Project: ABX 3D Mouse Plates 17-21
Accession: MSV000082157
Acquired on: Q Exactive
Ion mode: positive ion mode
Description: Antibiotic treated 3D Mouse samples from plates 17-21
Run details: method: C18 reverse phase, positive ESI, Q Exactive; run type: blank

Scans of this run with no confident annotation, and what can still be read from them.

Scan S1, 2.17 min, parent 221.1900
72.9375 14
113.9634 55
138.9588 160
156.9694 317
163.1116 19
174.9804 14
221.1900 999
Likely inorganic or metal-containing ion.

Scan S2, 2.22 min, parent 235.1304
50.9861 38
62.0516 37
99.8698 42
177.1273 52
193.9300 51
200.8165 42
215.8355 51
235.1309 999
Best ion formula, uncertain: C12H20NaO3+. Another ion of the same compound would help confirm this.

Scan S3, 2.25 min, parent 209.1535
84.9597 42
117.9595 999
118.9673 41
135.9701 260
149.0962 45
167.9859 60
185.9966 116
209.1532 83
Best ion formula, uncertain: C13H21O2+. Another ion of the same compound would help confirm this. Much of the strong signal is not assigned to this ion.

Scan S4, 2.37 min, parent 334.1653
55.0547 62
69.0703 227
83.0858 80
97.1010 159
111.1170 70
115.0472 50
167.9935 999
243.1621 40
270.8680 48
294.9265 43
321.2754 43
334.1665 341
Likely formula C19H27NS2 ([M+H]+, ion C19H28NS2+). Likely class: Benzothiazoles.
Peak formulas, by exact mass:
- 334.1665: C19H28NS2+ (precursor)
- 167.9935: C7H6NS2+
- 111.1170: C8H15+
- 97.1010: C7H13+
- 83.0858: C6H11+
- 69.0703: C5H9+
- 55.0547: C4H7+

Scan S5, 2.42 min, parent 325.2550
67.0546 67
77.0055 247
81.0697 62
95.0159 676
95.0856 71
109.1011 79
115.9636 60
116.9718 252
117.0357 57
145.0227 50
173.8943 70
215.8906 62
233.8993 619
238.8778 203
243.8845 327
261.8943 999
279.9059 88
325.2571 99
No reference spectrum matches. Formula: undetermined.

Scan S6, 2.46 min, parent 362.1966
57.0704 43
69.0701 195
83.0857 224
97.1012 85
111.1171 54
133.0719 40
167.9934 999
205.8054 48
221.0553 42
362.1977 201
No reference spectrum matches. Ranked ion formulas (unconfirmed): C20H28NO5+ (82% of fragment height). Assuming C20H28NO5+: peaks explained: 111.1171 C8H15+, 97.1012 C7H13+, 83.0857 C6H11+, 69.0701 C5H9+, 57.0704 C4H9+.

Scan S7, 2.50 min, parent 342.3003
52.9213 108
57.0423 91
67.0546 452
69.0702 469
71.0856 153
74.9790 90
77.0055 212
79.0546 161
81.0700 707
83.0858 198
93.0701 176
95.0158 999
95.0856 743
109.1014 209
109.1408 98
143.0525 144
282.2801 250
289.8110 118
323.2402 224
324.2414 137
The ion is C20H40NO3+.
Peak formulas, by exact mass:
- 282.2801: C18H36NO+
- 109.1014: C8H13+
- 95.0856: C7H11+
- 93.0701: C7H9+
- 83.0858: C6H11+
- 81.0700: C6H9+
- 79.0546: C6H7+
- 71.0856: C5H11+
- 69.0702: C5H9+
- 67.0546: C5H7+

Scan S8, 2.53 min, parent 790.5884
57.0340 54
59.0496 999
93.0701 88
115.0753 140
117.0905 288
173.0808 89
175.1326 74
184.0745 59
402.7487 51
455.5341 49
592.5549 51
Likely CC(O)COC(C)COC(C)COC(C)COC(C)COC(C)COC(C)COC(C)COC(C)COC(C)COC(C)COC(C)COC(C)CO (C39H80O14, [M+NH4]+). Likely class: Organooxygen compounds.
Candidates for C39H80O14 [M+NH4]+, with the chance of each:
- CC(O)COC(C)COC(C)COC(C)COC(C)COC(C)COC(C)COC(C)COC(C)COC(C)COC(C)COC(C)COC(C)CO 0.75
- not listed 0.25
Peak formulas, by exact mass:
- 175.1326: C9H19O3+
- 173.0808: C8H13O4+
- 117.0905: C6H13O2+
- 115.0753: C6H11O2+
- 93.0701: C7H9+
- 59.0496: C3H7O+
- 57.0340: C3H5O+

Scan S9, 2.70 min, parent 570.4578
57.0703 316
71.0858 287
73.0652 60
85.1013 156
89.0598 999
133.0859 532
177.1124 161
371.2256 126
[M+NH4]+ of C29H60O9; a weak lead is CCCCCCCCCCCCCOCCOCCOCCOCCOCCOCCOCCOCCO or something close to it. Likely class: Organooxygen compounds.
Candidates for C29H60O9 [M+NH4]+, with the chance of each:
- CCCCCCCCCCCCCOCCOCCOCCOCCOCCOCCOCCOCCO 0.41
- CC(C)CCCCCCCCCCOCCOCCOCCOCCOCCOCCOCCOCCO 0.10
- not listed 0.49
Peak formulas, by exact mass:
- 177.1124: C8H17O4+
- 133.0859: C6H13O3+
- 89.0598: C4H9O2+
- 85.1013: C6H13+
- 73.0652: C4H9O+
- 71.0858: C5H11+
- 57.0703: C4H9+

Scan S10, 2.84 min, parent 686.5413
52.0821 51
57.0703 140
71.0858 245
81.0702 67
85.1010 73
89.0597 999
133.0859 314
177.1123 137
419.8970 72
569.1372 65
[M+NH4]+ of C35H72O11; a weak lead is CCCCCCCCCCCCCCCOCCOCCOCCOCCOCCOCCOCCOCCOCCOCCO or something close to it. Likely class: Organooxygen compounds.
Candidates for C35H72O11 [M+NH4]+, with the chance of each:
- CCCCCCCCCCCCCCCOCCOCCOCCOCCOCCOCCOCCOCCOCCOCCO 0.66
- not listed 0.34
Peak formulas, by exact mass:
- 177.1123: C8H17O4+
- 133.0859: C6H13O3+
- 89.0597: C4H9O2+
- 85.1010: C6H13+
- 81.0702: C6H9+
- 71.0858: C5H11+
- 57.0703: C4H9+

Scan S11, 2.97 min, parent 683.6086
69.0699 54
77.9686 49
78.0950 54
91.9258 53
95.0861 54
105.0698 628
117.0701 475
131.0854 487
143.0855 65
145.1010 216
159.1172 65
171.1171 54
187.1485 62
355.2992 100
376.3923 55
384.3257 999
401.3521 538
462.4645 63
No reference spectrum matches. Ranked ion formulas (unconfirmed): C44H79N2O3+ (87% of fragment height). Top candidate: [M+H]+ of C44H78N2O3. Assuming C44H79N2O3+: assigned ions: 401.3521 C26H45N2O+, 384.3257 C26H42NO+, 376.3923 C26H50N+, 355.2992 C25H39O+, 187.1485 C14H19+, 171.1171 C13H15+, 159.1172 C12H15+, 145.1010 C11H13+, 143.0855 C11H11+, 131.0854 C10H11+, 117.0701 C9H9+, 105.0698 C8H9+, 95.0861 C7H11+, 69.0699 C5H9+.

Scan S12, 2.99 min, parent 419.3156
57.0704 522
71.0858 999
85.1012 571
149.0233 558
Likely formula C26H42O4 ([M+H]+, ion C26H43O4+). Likely class: Benzene and substituted derivatives.
Candidates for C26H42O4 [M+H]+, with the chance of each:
- Diisononyl phthalate, CC(C)CCCCCCOC(=O)c1ccccc1C(=O)OCCCCCCC(C)C 0.30
- Bis(3,5,5-trimethylhexyl) phthalate, CC(CCOC(=O)c1ccccc1C(=O)OCCC(C)CC(C)(C)C)CC(C)(C)C 0.05
- bis(2,4-dimethylheptyl) benzene-1,2-dicarboxylate, CCCC(C)CC(C)COC(=O)c1ccccc1C(=O)OCC(C)CC(C)CCC 0.03
- not listed 0.62
Peak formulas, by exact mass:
- 149.0233: C8H5O3+
- 85.1012: C6H13+
- 71.0858: C5H11+
- 57.0704: C4H9+

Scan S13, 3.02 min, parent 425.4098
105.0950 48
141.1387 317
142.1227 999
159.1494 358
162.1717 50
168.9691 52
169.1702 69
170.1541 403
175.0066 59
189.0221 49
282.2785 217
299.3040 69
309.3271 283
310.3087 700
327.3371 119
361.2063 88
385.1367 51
Likely formula C26H52N2O2 ([M+H]+, ion C26H53N2O2+).
Candidates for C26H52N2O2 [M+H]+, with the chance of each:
- CCCCCCCCCCCCCCCCCC(=O)NCCNC(=O)CCCCC (in silico) 0.11
- not listed 0.89
Peak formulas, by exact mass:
- 327.3371: C20H43N2O+
- 309.3271: C20H41N2+
- 282.2785: C18H36NO+
- 170.1541: C10H20NO+
- 169.1702: C10H21N2+
- 159.1494: C8H19N2O+
- 142.1227: C8H16NO+
- 141.1387: C8H17N2+

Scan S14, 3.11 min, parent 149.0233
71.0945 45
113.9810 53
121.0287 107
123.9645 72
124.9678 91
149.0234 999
The ion is C8H5O3+.

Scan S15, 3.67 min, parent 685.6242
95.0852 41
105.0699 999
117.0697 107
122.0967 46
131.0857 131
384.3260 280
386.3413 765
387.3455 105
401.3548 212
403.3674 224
Likely formula C44H80N2O3 ([M+H]+, ion C44H81N2O3+). Likely class: Fatty Acyls.
Candidates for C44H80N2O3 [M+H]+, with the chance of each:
- CCCCCCCCCCCCCCCCCC(=O)NCc1cccc(CNC(=O)CCCCCCCCCCC(O)CCCCCC)c1 0.30
- not listed 0.70
Peak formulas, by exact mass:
- 403.3674: C26H47N2O+
- 386.3413: C26H44NO+
- 384.3260: C26H42NO+
- 131.0857: C10H11+
- 122.0967: C8H12N+
- 117.0697: C9H9+
- 105.0699: C8H9+
- 95.0852: C7H11+

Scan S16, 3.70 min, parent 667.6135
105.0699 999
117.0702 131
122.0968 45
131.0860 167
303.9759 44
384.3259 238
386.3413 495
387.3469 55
Likely formula C44H78N2O2 ([M+H]+, ion C44H79N2O2+).
Candidates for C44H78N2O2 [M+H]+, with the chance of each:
- CCCCCCCCC=CCCCCCCCC(=O)NCc1ccc(CNC(=O)CCCCCCCCCCCCCCCCC)cc1 (in silico) 0.10
- CCCCCCCCC=CCCCCCCCC(=O)NCc1cccc(CNC(=O)CCCCCCCCCCCCCCCCC)c1 (in silico) 0.04
- not listed 0.86
Peak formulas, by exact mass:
- 386.3413: C26H44NO+
- 384.3259: C26H42NO+
- 131.0860: C10H11+
- 122.0968: C8H12N+
- 117.0702: C9H9+
- 105.0699: C8H9+
